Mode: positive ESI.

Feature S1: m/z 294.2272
MZ 83.0861 INT 10 = C6H11+
MZ 100.1125 INT 100 = C6H14N+ loss of C8H18O5
MZ 101.1157 INT 8
MZ 144.0106 INT 6
MZ 198.0007 INT 11
-> Tentative composition C14H32NO5+. Elutes at 0.6 min.

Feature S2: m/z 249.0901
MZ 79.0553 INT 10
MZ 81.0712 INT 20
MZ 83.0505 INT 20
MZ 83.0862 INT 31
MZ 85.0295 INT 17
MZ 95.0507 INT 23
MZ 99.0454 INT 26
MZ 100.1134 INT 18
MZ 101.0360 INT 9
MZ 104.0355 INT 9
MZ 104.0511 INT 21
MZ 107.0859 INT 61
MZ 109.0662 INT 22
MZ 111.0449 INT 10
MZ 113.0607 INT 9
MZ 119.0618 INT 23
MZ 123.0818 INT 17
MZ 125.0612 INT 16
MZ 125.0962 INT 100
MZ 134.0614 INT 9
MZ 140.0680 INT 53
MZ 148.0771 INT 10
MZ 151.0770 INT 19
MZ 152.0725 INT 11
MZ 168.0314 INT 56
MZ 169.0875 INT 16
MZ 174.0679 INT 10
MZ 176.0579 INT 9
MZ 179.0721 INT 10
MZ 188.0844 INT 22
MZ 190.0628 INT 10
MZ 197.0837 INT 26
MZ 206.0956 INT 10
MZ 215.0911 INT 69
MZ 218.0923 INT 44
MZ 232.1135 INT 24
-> Small ions: 125.0962 C8H13O+, 107.0859 C8H11+, 83.0862 C6H11+. Elutes at 0.6 min.

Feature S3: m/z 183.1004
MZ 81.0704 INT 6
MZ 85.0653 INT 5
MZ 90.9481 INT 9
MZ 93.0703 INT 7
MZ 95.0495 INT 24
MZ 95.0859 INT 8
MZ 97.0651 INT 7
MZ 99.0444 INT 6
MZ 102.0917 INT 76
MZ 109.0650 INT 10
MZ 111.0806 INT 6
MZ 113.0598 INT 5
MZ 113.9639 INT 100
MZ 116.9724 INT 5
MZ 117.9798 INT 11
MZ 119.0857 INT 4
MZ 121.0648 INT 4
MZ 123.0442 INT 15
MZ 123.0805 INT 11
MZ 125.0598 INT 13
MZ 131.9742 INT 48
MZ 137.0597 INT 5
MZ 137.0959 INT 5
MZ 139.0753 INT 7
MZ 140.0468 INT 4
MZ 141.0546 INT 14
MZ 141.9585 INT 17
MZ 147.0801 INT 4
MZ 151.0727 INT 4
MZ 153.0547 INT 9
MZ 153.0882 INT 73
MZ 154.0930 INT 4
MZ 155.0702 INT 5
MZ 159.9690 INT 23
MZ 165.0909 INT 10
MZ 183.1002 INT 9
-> Ion C6H11N6O+, likely [M+H]+ of C6H10N6O; structure open. Some main peaks are unassigned, so the spectrum may be mixed. Elutes at 0.6 min.

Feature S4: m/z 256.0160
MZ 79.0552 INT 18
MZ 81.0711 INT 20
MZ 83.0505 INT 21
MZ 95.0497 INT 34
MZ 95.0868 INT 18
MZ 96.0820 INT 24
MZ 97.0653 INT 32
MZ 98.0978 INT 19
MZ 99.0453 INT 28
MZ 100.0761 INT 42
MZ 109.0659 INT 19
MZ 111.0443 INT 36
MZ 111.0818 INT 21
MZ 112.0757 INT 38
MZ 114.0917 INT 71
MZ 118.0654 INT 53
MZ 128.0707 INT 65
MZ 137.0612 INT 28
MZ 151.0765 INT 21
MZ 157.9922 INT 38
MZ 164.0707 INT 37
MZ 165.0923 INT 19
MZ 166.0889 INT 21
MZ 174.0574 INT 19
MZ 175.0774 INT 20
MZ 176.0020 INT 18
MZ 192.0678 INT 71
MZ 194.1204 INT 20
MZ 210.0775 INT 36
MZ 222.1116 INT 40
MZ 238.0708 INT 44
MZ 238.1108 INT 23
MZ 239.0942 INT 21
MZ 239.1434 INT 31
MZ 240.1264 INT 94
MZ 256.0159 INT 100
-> No confident match or formula. Elutes at 0.6 min.

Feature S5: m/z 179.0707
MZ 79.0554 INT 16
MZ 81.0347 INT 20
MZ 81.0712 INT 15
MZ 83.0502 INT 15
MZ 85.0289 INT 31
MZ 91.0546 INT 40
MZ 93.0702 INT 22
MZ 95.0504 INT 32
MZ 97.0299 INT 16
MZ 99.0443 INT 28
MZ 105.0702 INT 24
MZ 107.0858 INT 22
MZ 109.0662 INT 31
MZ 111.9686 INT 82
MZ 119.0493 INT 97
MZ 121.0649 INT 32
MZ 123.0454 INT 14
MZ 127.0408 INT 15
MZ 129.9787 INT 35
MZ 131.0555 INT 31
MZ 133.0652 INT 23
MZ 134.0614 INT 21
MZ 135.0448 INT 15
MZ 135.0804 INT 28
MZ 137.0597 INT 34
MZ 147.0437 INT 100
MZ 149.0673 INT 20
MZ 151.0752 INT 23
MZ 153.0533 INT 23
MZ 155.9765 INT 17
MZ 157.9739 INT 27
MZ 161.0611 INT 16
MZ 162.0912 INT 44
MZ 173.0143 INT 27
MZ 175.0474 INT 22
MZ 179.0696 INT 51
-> Ion C10H11O3+, likely [M+H]+ of C10H10O3; structure open. Elutes at 0.5 min.

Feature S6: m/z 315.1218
MZ 105.0337 INT 17 = C7H5O+
MZ 149.0596 INT 100 = C9H9O2+ loss of C9H10O3
MZ 150.0629 INT 11
-> Likely Diethylene glycol dibenzoate, O=C(OCCOCCOC(=O)c1ccccc1)c1ccccc1 or a close isomer (C18H18O5, [M+H]+). Elutes at 0.1 min.
Ranked candidates for C18H18O5 [M+H]+: Diethylene glycol dibenzoate, O=C(OCCOCCOC(=O)c1ccccc1)c1ccccc1, p=0.42; something else, p=0.58

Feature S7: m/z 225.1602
MZ 79.0556 INT 4
MZ 81.0705 INT 7 = C6H9+ loss of C6H12N2O2
MZ 83.0503 INT 4
MZ 83.0868 INT 5
MZ 93.0703 INT 6 = C7H9+ loss of C5H12N2O2
MZ 95.0506 INT 5
MZ 98.0968 INT 100 = C6H12N+ loss of C6H9NO2
MZ 99.0443 INT 8 = C5H7O2+ loss of C7H14N2
MZ 99.1002 INT 7
MZ 100.0771 INT 3
MZ 103.0403 INT 4
MZ 109.0651 INT 5 = C7H9O+ loss of C5H12N2O
MZ 110.0613 INT 3
MZ 111.0455 INT 3
MZ 113.9651 INT 8
MZ 114.0552 INT 15 = C5H8NO2+ loss of C7H13N
MZ 121.0649 INT 8 = C8H9O+ loss of C4H12N2O
MZ 123.0821 INT 4
MZ 125.0612 INT 4
MZ 136.0773 INT 3
MZ 137.0598 INT 6 = C8H9O2+ loss of C4H12N2
MZ 139.0768 INT 4
MZ 143.1178 INT 5 = C7H15N2O+ loss of C5H6O
MZ 149.0595 INT 7
MZ 162.0542 INT 5
MZ 163.0774 INT 3
MZ 167.0700 INT 44
MZ 177.0545 INT 15
MZ 180.0677 INT 3
MZ 180.1045 INT 4
MZ 181.0492 INT 15
MZ 208.0605 INT 5
MZ 208.1365 INT 5
MZ 209.0824 INT 4
MZ 209.0972 INT 3
MZ 225.1595 INT 63 = C12H21N2O2+ (precursor)
-> Tentative composition C12H21N2O2+. A better scan would help confirm this. Elutes at 0.6 min.

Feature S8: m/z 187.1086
MZ 81.0705 INT 9 = C6H9+ loss of C2H6N2O3
MZ 88.0762 INT 4 = C4H10NO+ loss of C4H5NO2
MZ 95.0495 INT 4
MZ 99.0444 INT 9 = C5H7O2+ loss of C3H8N2O
MZ 99.0807 INT 4 = C6H11O+ loss of C2H4N2O2
MZ 109.0651 INT 5 = C7H9O+ loss of CH6N2O2
MZ 114.0552 INT 88 = C5H8NO2+ loss of C3H7NO
MZ 115.0585 INT 5
MZ 123.0804 INT 5
MZ 125.0599 INT 4
MZ 127.0754 INT 4
MZ 141.0910 INT 7
MZ 142.0861 INT 10 = C7H12NO2+ loss of CH3NO
MZ 143.0811 INT 5 = C6H11N2O2+ loss of C2H4O
MZ 170.0810 INT 100 = C8H12NO3+ loss of NH3
MZ 171.0845 INT 4
MZ 187.1078 INT 25 = C8H15N2O3+ (precursor)
-> Ion C8H15N2O3+, likely [M+H]+ of C8H14N2O3; structure open. Elutes at 0.6 min.

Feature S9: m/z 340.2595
MZ 83.0862 INT 7 = C6H11+
MZ 85.0652 INT 10 = C5H9O+
MZ 96.0812 INT 44 = C6H10N+
MZ 97.0661 INT 3
MZ 98.0968 INT 13 = C6H12N+
MZ 100.0770 INT 3
MZ 100.1124 INT 57 = C6H14N+
MZ 101.1166 INT 4
MZ 114.1278 INT 7 = C7H16N+
MZ 223.1134 INT 3
MZ 223.1230 INT 5
MZ 223.1438 INT 100 = C12H19N2O2+ loss of C6H15NO
MZ 224.1472 INT 15
MZ 225.1597 INT 31 = C12H21N2O2+ loss of C6H13NO
MZ 226.1434 INT 7 = C12H20NO3+ loss of C6H14N2
MZ 241.1311 INT 4
MZ 241.1544 INT 86 = C12H21N2O3+ loss of C6H13N
MZ 242.1576 INT 15
MZ 243.1701 INT 30 = C12H23N2O3+ loss of C6H11N
-> Ion C18H34N3O3+, likely [M+H]+ of C18H33N3O3; structure open. Elutes at 0.6 min.
Ranked candidates for C18H33N3O3 [M+H]+: O=C1CCCCCNC(=O)CCCCC(=O)NCCCCCCN1 (in silico), p=0.08; CC1CCN(CC2OCC(NC(=O)NC3CCCCC3)C2O)CC1 (in silico), p=0.05; something else, p=0.87

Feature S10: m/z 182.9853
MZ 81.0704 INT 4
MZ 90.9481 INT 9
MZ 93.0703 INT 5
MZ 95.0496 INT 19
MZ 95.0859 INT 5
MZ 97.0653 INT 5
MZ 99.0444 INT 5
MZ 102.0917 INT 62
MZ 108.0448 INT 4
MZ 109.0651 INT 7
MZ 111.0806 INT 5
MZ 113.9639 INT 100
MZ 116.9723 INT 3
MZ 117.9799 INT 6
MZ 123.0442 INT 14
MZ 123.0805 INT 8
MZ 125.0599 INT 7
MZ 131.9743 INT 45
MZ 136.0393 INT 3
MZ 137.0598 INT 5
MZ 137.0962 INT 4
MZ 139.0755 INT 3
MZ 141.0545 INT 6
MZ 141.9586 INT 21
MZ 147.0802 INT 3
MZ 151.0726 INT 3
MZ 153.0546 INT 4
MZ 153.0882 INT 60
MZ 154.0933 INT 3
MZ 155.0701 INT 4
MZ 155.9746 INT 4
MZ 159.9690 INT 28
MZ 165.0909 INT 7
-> Likely iron adduct ion: FeC5H7N2O2+. Elutes at 0.6 min.

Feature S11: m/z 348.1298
MZ 85.0293 INT 3 = C4H5O2+
MZ 86.0975 INT 3
MZ 95.0505 INT 2
MZ 99.0453 INT 2
MZ 100.0759 INT 11 = C5H10NO+
MZ 100.1124 INT 24
MZ 111.0453 INT 2
MZ 123.0460 INT 3
MZ 136.0881 INT 2
MZ 167.0721 INT 3
MZ 168.0666 INT 2
MZ 171.0673 INT 2 = C9H7N4+ loss of C6H11NO5
MZ 173.1304 INT 3
MZ 176.0843 INT 9
MZ 188.0817 INT 9 = C10H10N3O+ loss of C5H8N2O4
MZ 191.0254 INT 2
MZ 192.0561 INT 2
MZ 203.0924 INT 13 = C10H11N4O+ loss of C5H7NO4
MZ 214.0641 INT 10
MZ 214.0897 INT 3
MZ 216.0883 INT 25 = C10H10N5O+ loss of C5H8O4
MZ 217.0922 INT 2
MZ 225.0789 INT 3
MZ 231.0887 INT 2
MZ 256.0193 INT 2
MZ 259.0601 INT 2
MZ 259.0864 INT 10 = C15H9N5+•
MZ 277.0963 INT 7 = C15H11N5O+•
MZ 303.1084 INT 53 = C14H15N4O4+ loss of CH3NO
MZ 304.1111 INT 12
MZ 348.1295 INT 100 = C15H18N5O5+ (precursor)
-> Likely Kinetin Riboside, OCC1OC(n2cnc3c(NCc4ccco4)ncnc32)C(O)C1O or a close isomer (C15H17N5O5, [M+H]+). Elutes at 0.6 min.
Ranked candidates for C15H17N5O5 [M+H]+: Kinetin Riboside, OCC1OC(n2cnc3c(NCc4ccco4)ncnc32)C(O)C1O, p=0.47; CC#Cc1nc(N)c2c(C(N)=O)cn(C3OC(CO)C(O)C3O)c2n1, p=0.06; something else, p=0.47

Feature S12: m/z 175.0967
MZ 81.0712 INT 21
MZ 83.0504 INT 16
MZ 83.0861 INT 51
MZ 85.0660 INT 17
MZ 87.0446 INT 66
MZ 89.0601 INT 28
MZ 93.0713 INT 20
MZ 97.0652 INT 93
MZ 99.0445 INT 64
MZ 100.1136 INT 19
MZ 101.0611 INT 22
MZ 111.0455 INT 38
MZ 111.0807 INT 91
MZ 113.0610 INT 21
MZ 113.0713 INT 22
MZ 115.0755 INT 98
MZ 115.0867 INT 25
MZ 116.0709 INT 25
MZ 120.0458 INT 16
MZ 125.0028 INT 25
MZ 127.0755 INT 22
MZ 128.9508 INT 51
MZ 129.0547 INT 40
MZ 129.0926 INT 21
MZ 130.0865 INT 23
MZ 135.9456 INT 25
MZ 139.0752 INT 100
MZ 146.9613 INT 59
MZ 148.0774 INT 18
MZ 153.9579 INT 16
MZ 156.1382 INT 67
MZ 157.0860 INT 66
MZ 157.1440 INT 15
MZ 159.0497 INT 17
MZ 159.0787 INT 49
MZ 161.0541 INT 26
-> Composition C8H15O4+; not identified further. Elutes at 0.6 min.

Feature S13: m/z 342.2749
MZ 81.0712 INT 5
MZ 83.0861 INT 6 = C6H11+
MZ 96.0822 INT 4
MZ 97.0855 INT 3
MZ 98.0967 INT 29 = C6H12N+
MZ 99.0454 INT 3
MZ 100.0761 INT 7 = C5H10NO+
MZ 100.1124 INT 74 = C6H14N+
MZ 101.1168 INT 6
MZ 105.0349 INT 3
MZ 116.1070 INT 6 = C6H14NO+
MZ 136.0887 INT 3
MZ 163.0752 INT 7 = C10H11O2+ loss of C8H25N3O
MZ 208.1360 INT 3
MZ 223.1472 INT 3
MZ 224.1473 INT 7
MZ 225.1387 INT 3
MZ 225.1596 INT 81 = C12H21N2O2+ loss of C6H15NO
MZ 226.1465 INT 28
MZ 226.1657 INT 12
MZ 227.1488 INT 4
MZ 242.1582 INT 6
MZ 243.1354 INT 3
MZ 243.1464 INT 4
MZ 243.1701 INT 100 = C12H23N2O3+ loss of C6H13N
MZ 244.1734 INT 16
-> Tentative composition C18H36N3O3+. Elutes at 0.6 min.

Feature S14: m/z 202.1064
MZ 76.0399 INT 68 = C2H6NO2+ loss of C7H10O2
MZ 81.0711 INT 16
MZ 83.0498 INT 19 = C5H7O+ loss of C4H9NO3
MZ 83.0861 INT 80 = C6H11+ loss of C3H5NO4
MZ 85.0290 INT 18 = C4H5O2+ loss of C5H11NO2
MZ 85.0652 INT 31 = C5H9O+ loss of C4H7NO3
MZ 86.0605 INT 19 = C4H8NO+ loss of C5H8O3
MZ 86.0977 INT 17
MZ 88.0406 INT 16
MZ 88.0770 INT 16
MZ 95.0497 INT 31 = C6H7O+ loss of C3H9NO3
MZ 97.0297 INT 17
MZ 97.0653 INT 25 = C6H9O+ loss of C3H7NO3
MZ 98.0968 INT 20 = C6H12N+ loss of C3H4O4
MZ 99.0444 INT 44 = C5H7O2+ loss of C4H9NO2
MZ 111.0445 INT 18 = C6H7O2+ loss of C3H9NO2
MZ 114.0552 INT 20 = C5H8NO2+ loss of C4H8O2
MZ 120.0293 INT 79 = C3H6NO4+ loss of C6H10
MZ 121.0662 INT 17
MZ 123.0820 INT 18
MZ 125.0598 INT 25 = C7H9O2+ loss of C2H7NO2
MZ 130.9789 INT 21
MZ 139.0753 INT 31 = C8H11O2+ loss of CH5NO2
MZ 140.0722 INT 20
MZ 141.0547 INT 18 = C7H9O3+ loss of C2H7NO
MZ 142.0880 INT 17
MZ 144.1037 INT 33
MZ 148.0300 INT 18
MZ 158.1174 INT 100 = C8H16NO2+ loss of CO2
MZ 167.0701 INT 29 = C9H11O3+ loss of H2O + NH3
MZ 171.0627 INT 34
MZ 176.0719 INT 28
MZ 176.9870 INT 18
MZ 184.0994 INT 20
MZ 186.0767 INT 21 = C8H12NO4+ loss of CH4
MZ 202.1096 INT 41 = C9H16NO4+ (precursor)
-> Tentative composition C9H16NO4+. A better scan would help confirm this. Elutes at 0.5 min.
Ranked candidates for C9H15NO4 [M+H]+: 4-(4-oxopentanoylamino)butanoic acid, CC(=O)CCC(=O)NCCCC(=O)O, p=0.38; something else, p=0.62

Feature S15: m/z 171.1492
MZ 79.0553 INT 2
MZ 81.0710 INT 3
MZ 83.0505 INT 2
MZ 83.0861 INT 17 = C6H11+ loss of C3H8N2O
MZ 85.0660 INT 2
MZ 89.0714 INT 67 = C3H9N2O+ loss of C6H10
MZ 93.0712 INT 5
MZ 95.0503 INT 2
MZ 95.0869 INT 6
MZ 97.0661 INT 5
MZ 97.1024 INT 6
MZ 99.0454 INT 6
MZ 107.0858 INT 8 = C8H11+ loss of CH8N2O
MZ 109.1021 INT 4 = C8H13+ loss of CH6N2O
MZ 111.0444 INT 12
MZ 111.0817 INT 4
MZ 113.0244 INT 2
MZ 125.0608 INT 3
MZ 125.0973 INT 5
MZ 139.0388 INT 16
MZ 153.0927 INT 5
MZ 153.1291 INT 2
MZ 171.1490 INT 100 = C9H19N2O+ (precursor)
-> Ion C9H19N2O+, likely [M+H]+ of C9H18N2O; structure open. Elutes at 0.1 min.
Ranked candidates for C9H18N2O [M+H]+: 3-Cyclohexyl-1,1-dimethylurea, CN(C)C(=O)NC1CCCCC1, p=0.25; 1-Cyclohexyl-3-ethylurea, CCNC(=O)NC1CCCCC1, p=0.05; something else, p=0.70

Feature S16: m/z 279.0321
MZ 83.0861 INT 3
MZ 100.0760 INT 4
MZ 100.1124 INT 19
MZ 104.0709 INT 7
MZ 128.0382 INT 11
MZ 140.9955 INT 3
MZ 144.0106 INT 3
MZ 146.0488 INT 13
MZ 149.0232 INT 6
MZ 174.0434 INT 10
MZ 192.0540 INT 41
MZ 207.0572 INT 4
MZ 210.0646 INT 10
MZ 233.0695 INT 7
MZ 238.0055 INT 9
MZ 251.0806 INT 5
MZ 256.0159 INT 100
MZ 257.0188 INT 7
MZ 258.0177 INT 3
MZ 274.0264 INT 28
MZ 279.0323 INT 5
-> Not annotated. Elutes at 0.6 min.

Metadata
Organism listed for the study: Bike
MS platform: Q Exactive
Preparation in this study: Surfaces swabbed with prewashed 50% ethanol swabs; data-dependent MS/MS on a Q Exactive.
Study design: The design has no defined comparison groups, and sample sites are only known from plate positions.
Setting: bike and helmet surfaces
Extract: 50% ethanol swab
Material: swab of bike, helmet or lock surface
Project: Wide MS Course Human Habitat Group 1
Repository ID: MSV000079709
